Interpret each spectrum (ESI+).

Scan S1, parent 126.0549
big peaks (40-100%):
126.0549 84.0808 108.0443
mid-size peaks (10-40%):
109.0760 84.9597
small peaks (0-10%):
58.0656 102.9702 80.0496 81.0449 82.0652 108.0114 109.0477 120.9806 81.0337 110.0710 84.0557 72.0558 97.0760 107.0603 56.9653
Ion C6H8NO2+, likely [M+H]+ of C6H7NO2; structure open. Observed at 0.3 min.

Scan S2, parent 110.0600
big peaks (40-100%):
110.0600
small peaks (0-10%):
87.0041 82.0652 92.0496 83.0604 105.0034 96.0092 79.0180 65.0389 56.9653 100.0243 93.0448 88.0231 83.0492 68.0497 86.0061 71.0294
Composition C6H8NO+; not identified further. A better scan would help confirm this. Observed at 0.3 min.

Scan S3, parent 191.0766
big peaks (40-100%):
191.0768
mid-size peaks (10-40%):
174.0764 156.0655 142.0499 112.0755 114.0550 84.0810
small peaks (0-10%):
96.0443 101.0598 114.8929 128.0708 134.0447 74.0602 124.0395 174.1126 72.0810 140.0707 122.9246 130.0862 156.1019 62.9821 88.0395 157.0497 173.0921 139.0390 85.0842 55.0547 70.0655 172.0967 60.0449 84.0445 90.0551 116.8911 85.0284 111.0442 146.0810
By mass alone: 90.0551 C3H8NO2+, 88.0395 C3H6NO2+, 60.0449 C2H6NO+. No formula scored well. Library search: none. Observed at 0.3 min.

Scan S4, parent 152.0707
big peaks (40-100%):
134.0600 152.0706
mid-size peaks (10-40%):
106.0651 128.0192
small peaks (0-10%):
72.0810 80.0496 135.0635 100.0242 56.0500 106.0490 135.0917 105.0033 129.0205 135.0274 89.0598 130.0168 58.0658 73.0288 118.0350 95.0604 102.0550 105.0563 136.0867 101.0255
Ion C8H10NO2+, likely [M+H]+ of C8H9NO2; structure open. Estimated probability 0.89. Observed at 0.3 min.
Possible structures for C8H9NO2 [M+H]+ (probability): 43% N-Methylanthranilic Acid, CNc1ccccc1C(=O)O; 4% 2-Amino-3-methylbenzoic acid, Cc1cccc(C(=O)O)c1N; 53% none of these
Peak formulas, by exact mass: m/z 56.0500 C3H6N+ (loss of C5H4O2); m/z 80.0496 C5H6N+ (loss of C3H4O2); m/z 106.0651 C7H8N+ (loss of CH2O2); m/z 134.0600 C8H8NO+ (loss of H2O); m/z 152.0706 C8H10NO2+ precursor

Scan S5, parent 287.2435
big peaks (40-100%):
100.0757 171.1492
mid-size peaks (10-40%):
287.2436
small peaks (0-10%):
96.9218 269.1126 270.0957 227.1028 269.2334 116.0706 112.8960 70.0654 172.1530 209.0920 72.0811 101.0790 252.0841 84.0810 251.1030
[M+H]+ of C14H30N4O2, probably N1,N12-Diacetylspermine, CC(=O)NCCCNCCCCNCCCNC(C)=O. Estimated probability 0.72. Observed at 0.3 min.
Possible structures for C14H30N4O2 [M+H]+ (probability): 72% N1,N12-Diacetylspermine, CC(=O)NCCCNCCCCNCCCNC(C)=O; 28% none of these
Peak formulas, by exact mass: m/z 100.0757 C5H10NO+ (*CCCNC(C)=O); m/z 171.1492 C9H19N2O+ (*CCCCNCCCNC(C)=O); m/z 287.2436 C14H31N4O2+ precursor

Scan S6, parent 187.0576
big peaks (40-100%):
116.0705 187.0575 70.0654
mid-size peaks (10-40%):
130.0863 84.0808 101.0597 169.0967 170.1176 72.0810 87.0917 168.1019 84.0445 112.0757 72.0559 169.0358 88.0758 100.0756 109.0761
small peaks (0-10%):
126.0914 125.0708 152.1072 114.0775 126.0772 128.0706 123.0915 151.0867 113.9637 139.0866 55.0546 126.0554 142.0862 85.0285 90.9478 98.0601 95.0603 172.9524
By mass alone: 101.0597 C5H9O2+, 95.0603 C5H7N2+, 84.0445 C4H6NO+, 72.0559 C2H6N3+, 55.0546 C4H7+. No formula scored well. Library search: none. Observed at 0.3 min.

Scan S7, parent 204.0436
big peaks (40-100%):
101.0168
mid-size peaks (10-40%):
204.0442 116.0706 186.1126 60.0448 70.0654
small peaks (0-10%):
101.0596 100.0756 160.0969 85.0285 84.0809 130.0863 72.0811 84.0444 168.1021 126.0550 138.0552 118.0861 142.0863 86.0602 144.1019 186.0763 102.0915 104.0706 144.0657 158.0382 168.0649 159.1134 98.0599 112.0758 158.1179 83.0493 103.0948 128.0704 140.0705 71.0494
Candidate ion formulas, none certain: C6H10N3O3S+, score 0.89. Top candidate: [M+H]+ of C6H9N3O3S. If C6H10N3O3S+: peaks explained: 126.0550 C6H8NO2+, 116.0706 C5H10NO2+, 101.0596 C5H9O2+, 101.0168 C3H5N2S+, 100.0756 C5H10NO+, 86.0602 C4H8NO+, 85.0285 C4H5O2+, 84.0809 C5H10N+, 84.0444 C4H6NO+, 72.0811 C4H10N+, 70.0654 C4H8N+, 60.0448 C2H6NO+. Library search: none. Observed at 0.3 min.

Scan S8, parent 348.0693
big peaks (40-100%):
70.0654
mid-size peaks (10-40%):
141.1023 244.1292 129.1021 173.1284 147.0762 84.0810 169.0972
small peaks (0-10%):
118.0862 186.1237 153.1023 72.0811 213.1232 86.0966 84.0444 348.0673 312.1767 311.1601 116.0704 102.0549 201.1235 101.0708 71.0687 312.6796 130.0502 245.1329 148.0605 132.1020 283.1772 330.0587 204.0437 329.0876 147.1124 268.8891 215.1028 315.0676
Tentatively adenosine 5'-monophosphate, Nc1ncnc2c1ncn2C1OC(COP(=O)(O)O)C(O)C1O (C10H14N5O7P, [M+H]+). A better scan would help confirm this. Estimated probability 0.68. Observed at 0.3 min.
Possible structures for C10H14N5O7P [M+H]+ (probability): 68% adenosine 5'-monophosphate, Nc1ncnc2c1ncn2C1OC(COP(=O)(O)O)C(O)C1O; 3% 2'-Adenylic acid, Nc1ncnc2c1ncn2C1OC(CO)C(O)C1OP(=O)(O)O; 29% none of these
Peak formulas, by exact mass: m/z 70.0654 C4H8N+; m/z 72.0811 C4H10N+; m/z 84.0444 C4H6NO+; m/z 84.0810 C5H10N+; m/z 86.0966 C5H12N+; m/z 101.0708 C4H9N2O+; m/z 102.0549 C4H8NO2+; m/z 116.0704 C5H10NO2+; m/z 118.0862 C5H12NO2+; m/z 129.1021 C6H13N2O+; m/z 141.1023 C7H13N2O+; m/z 147.0762 C5H11N2O3+; m/z 153.1023 C8H13N2O+; m/z 169.0972 C8H13N2O2+; m/z 348.0673 C10H15N5O7P+ precursor

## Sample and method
Species: Homo sapiens
Mass spectrometer: Q Exactive
Sample: extract: 80% methanol; time: 12:00 h; material: saliva
Data set: SEED - Saliva Dataset
